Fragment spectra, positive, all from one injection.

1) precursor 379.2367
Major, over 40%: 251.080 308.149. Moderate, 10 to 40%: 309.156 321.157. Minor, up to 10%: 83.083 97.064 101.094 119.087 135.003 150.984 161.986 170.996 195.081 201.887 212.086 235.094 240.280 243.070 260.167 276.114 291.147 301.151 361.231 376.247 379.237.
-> Likely formula C24H30N2O2 ([M+H]+, ion C24H31N2O2+). This scan alone may not settle the call. Retention 591 s.
Peak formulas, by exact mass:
- 379.237 precursor
- 291.147 C19H19N2O+ loss of C5H12O
- 251.080 C15H11N2O2+

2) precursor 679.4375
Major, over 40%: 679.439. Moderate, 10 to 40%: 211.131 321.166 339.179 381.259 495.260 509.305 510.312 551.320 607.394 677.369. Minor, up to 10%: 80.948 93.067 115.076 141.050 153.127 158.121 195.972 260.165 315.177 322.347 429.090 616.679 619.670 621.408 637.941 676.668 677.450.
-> Ion formula probably C36H64NaO10+. Retention 591 s.

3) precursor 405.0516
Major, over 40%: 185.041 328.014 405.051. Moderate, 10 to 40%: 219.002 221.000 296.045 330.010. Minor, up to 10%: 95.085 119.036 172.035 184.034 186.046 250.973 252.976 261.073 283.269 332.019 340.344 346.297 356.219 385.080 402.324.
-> Likely formula C24H18ClS2 ([M]+, ion C24H18ClS2+). Retention 600 s.
Candidates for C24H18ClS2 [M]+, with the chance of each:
- Clc1ccc(Sc2ccc([S+](c3ccccc3)c3ccccc3)cc2)cc1 (in silico) 0.18
- (4-chlorophenyl)-phenyl-(4-phenylsulfanylphenyl)sulfanium, Clc1ccc([S+](c2ccccc2)c2ccc(Sc3ccccc3)cc2)cc1 0.08
- not listed 0.74
Peak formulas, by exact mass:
- 405.051 precursor
- 328.014 C18H13ClS2+•
- 261.073 C18H13S+
- 219.002 C12H8ClS+
- 185.041 C12H9S+

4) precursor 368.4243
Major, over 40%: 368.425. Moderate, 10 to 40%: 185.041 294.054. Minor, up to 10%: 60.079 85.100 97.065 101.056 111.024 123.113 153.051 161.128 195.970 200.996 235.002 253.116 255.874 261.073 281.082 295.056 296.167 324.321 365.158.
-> Ion formula probably C25H54N+. This scan alone may not settle the call. Retention 601 s.

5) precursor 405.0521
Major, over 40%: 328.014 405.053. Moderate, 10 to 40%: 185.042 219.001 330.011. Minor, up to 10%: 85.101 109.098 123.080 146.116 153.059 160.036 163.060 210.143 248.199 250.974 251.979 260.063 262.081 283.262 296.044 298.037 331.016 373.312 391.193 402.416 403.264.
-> Likely formula C24H18ClS2 ([M]+, ion C24H18ClS2+). Retention 602 s.
Candidates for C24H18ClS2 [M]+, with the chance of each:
- Clc1ccc(Sc2ccc([S+](c3ccccc3)c3ccccc3)cc2)cc1 (in silico) 0.18
- (4-chlorophenyl)-phenyl-(4-phenylsulfanylphenyl)sulfanium, Clc1ccc([S+](c2ccccc2)c2ccc(Sc3ccccc3)cc2)cc1 0.08
- not listed 0.74
Peak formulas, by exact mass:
- 405.053 precursor
- 328.014 C18H13ClS2+•
- 185.042 C12H9S+

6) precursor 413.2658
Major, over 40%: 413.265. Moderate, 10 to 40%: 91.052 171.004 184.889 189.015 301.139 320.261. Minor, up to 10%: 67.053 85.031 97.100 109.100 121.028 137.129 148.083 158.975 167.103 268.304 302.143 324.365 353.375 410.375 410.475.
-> Tentatively Diisooctyl phthalate, CC(C)CCCCCOC(=O)c1ccccc1C(=O)OCCCCCC(C)C or a related isomer (C24H38O4, [M+Na]+). Retention 604 s.
Candidates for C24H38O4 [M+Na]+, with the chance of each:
- Dioctyl Phthalate, CCCCCCCCOC(=O)c1ccccc1C(=O)OCCCCCCCC 0.30
- Diisooctyl phthalate, CC(C)CCCCCOC(=O)c1ccccc1C(=O)OCCCCCC(C)C 0.21
- not listed 0.49
Peak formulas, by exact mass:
- 413.265 precursor
- 301.139 C16H22NaO4+
- 189.015 C8H6NaO4+
- 121.028 C7H5O2+
- 109.100 C8H13+
- 97.100 C7H13+
- 67.053 C5H7+

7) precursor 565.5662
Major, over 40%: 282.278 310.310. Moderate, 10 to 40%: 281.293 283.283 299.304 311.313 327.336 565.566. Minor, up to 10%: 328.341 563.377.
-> Likely N-[2-(hexadecanoylamino)ethyl]octadecanamide, CCCCCCCCCCCCCCCCCC(=O)NCCNC(=O)CCCCCCCCCCCCCCC or a close isomer (C36H72N2O2, [M+H]+). Retention 607 s.
Candidates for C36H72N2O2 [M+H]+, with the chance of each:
- N-[2-(hexadecanoylamino)ethyl]octadecanamide, CCCCCCCCCCCCCCCCCC(=O)NCCNC(=O)CCCCCCCCCCCCCCC 0.73
- not listed 0.27
Peak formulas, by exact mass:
- 565.566 precursor
- 327.336 C20H43N2O+
- 310.310 C20H40NO+
- 299.304 C18H39N2O+
- 282.278 C18H36NO+

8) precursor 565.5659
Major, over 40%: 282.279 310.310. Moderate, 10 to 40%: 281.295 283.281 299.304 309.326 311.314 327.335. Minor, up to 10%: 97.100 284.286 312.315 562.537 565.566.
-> Likely N-[2-(hexadecanoylamino)ethyl]octadecanamide, CCCCCCCCCCCCCCCCCC(=O)NCCNC(=O)CCCCCCCCCCCCCCC or a close isomer (C36H72N2O2, [M+H]+). Likely class: Fatty Acyls. Retention 608 s.
Candidates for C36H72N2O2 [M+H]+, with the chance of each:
- N-[2-(hexadecanoylamino)ethyl]octadecanamide, CCCCCCCCCCCCCCCCCC(=O)NCCNC(=O)CCCCCCCCCCCCCCC 0.73
- not listed 0.27
Peak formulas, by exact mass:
- 565.566 precursor
- 327.335 C20H43N2O+
- 310.310 C20H40NO+
- 309.326 C20H41N2+
- 299.304 C18H39N2O+
- 282.279 C18H36NO+
- 281.295 C18H37N2+

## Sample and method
MS platform: impact
Preparation in this study: Cultures extracted with 1:1 ethyl acetate/methanol, dried, resuspended in methanol with glycocholic acid, diluted 10-fold. Bruker Maxis II qTOF, Agilent UPLC, Kinetex C18, 9 min water-acetonitrile gradient with 0.1% formic acid, positive mode data-dependent MS/MS.
Run type: standard
Material: Pseudomonas aeruginosa secondary metabolite standards (PA mix)
Study: Porcine Gastric Mucin Impacts Pseudomonas aeruginosa Chemotype
Repository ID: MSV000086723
